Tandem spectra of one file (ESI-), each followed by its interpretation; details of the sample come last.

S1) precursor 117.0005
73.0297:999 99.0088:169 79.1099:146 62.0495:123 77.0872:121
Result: Formula: undetermined. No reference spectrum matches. The spectrum may be mixed. Eluted at 19.4 min. Energy setting: 37.

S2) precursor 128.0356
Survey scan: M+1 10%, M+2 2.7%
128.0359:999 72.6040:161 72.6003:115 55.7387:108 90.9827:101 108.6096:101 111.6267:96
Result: Tentative composition C5H6NO3-. This ion alone may not settle the call. Eluted at 19.0 min. Energy setting: 37.

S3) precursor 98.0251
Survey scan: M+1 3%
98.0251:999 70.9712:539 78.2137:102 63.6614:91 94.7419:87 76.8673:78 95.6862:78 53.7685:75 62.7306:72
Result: Composition C4H4NO2-; not identified further. This scan alone may not settle the call. Eluted at 19.1 min. Energy setting: 37.

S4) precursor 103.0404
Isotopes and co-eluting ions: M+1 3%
59.0139:999[C2H3O2- (C2H4O lost)] 71.1739:302 97.3830:64 103.0404:54[precursor] 57.6334:52
Result: Composition C4H7O3-; not identified further. This scan alone may not settle the call. Eluted at 19.2 min. Energy setting: 37.

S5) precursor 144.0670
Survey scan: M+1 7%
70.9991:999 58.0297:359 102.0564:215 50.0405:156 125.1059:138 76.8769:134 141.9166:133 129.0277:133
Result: Likely formula C6H11NO3 ([M-H]-, ion C6H10NO3-). Some main peaks are unassigned, so the spectrum may be mixed. Eluted at 19.1 min. Energy setting: 37.

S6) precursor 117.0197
73.0297:999[C3H5O2- (CO2 lost)] 91.7406:159 91.7608:150 97.0776:149 72.1251:146 112.8061:140
Result: Composition C4H5O4-; not identified further. This scan alone may not settle the call. The spectrum may be mixed. Eluted at 19.5 min. Energy setting: 37.

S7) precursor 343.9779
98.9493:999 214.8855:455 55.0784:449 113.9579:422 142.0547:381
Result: Likely inorganic or metal-containing ion. Eluted at 19.4 min. Energy setting: 37.

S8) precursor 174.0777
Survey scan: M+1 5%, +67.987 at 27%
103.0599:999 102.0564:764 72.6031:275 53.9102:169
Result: Likely formula C7H13NO4 ([M-H]-, ion C7H12NO4-). Some main peaks are unassigned, so the spectrum may be mixed. Eluted at 19.4 min. Energy setting: 37.

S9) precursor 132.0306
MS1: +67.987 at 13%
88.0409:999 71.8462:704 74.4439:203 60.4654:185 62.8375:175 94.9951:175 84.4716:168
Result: Composition C4H6NO4-; not identified further. This scan alone may not settle the call. Some main peaks are unassigned, so the spectrum may be mixed. Eluted at 19.1 min. Energy setting: 37.

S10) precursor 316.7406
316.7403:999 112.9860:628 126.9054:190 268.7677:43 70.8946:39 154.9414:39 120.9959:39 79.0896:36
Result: Likely inorganic or metal-containing ion. The spectrum may be mixed. Eluted at 19.2 min. Energy setting: 37.

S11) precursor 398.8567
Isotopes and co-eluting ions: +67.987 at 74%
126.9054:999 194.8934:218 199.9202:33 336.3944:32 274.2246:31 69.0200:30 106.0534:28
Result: Likely inorganic or metal-containing ion. Eluted at 19.3 min. Energy setting: 37.

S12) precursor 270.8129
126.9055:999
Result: Likely inorganic or metal-containing ion. Eluted at 19.1 min. Energy setting: 37.

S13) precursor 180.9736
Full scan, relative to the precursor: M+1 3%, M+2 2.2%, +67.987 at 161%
112.9859:999[C2F3O2- (CHNaO2 lost)] 65.6405:116 68.7960:102
Result: Likely formula C2HF3O2 ([M-H+HCOONa]-, ion C3HF3NaO4-). This ion alone may not settle the call. Eluted at 19.1 min. Energy setting: 37.

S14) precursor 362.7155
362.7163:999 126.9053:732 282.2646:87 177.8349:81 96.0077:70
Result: Likely inorganic or metal-containing ion. Eluted at 19.1 min. Energy setting: 37.

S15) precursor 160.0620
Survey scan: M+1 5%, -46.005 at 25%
59.0139:999[C2H3O2- (C4H7NO2 lost)] 74.0250:490[C2H4NO2- (C4H6O2 lost)] 116.4041:98 57.9935:86[CNO2- (C5H10O2 lost)]
Result: Composition C6H10NO4-; not identified further. Eluted at 19.4 min. Energy setting: 37.

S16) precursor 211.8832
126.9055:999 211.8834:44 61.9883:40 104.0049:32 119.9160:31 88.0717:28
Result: Likely inorganic or metal-containing ion. Eluted at 19.5 min. Energy setting: 37.

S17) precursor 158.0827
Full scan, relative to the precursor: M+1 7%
72.0457:999[C3H6NO- (C4H6O2 lost)] 158.0826:352[precursor] 66.2627:241 102.0348:240 80.6830:239
Result: Likely formula C7H13NO3 ([M-H]-, ion C7H12NO3-). This scan alone may not settle the call. Eluted at 19.0 min. Energy setting: 37.

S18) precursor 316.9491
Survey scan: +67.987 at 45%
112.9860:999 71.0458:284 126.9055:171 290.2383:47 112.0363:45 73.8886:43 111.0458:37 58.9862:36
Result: Likely inorganic or metal-containing ion. Eluted at 19.2 min. Energy setting: 37.

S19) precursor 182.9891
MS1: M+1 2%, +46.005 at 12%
112.9861:999[C2F3O2- (CHF3 lost)] 68.9960:826[CF3- (C2HF3O2 lost)] 72.1327:33 137.4917:31 80.2557:30 145.8049:25
Result: Composition C3HF6O2-; not identified further. This scan alone may not settle the call. Eluted at 19.4 min. Energy setting: 37.

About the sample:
Source: Mus musculus
Instrument: Thermo Q Exactive Plus Orbitrap
Treatment: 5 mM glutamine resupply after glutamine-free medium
Time: 60 min after glutamine
Genotype: wild type
Material: primary hepatocytes
This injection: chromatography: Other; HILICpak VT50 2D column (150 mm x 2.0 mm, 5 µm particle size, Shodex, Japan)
Project: GLS2KO vs WT mouse hepatocytes
Accession: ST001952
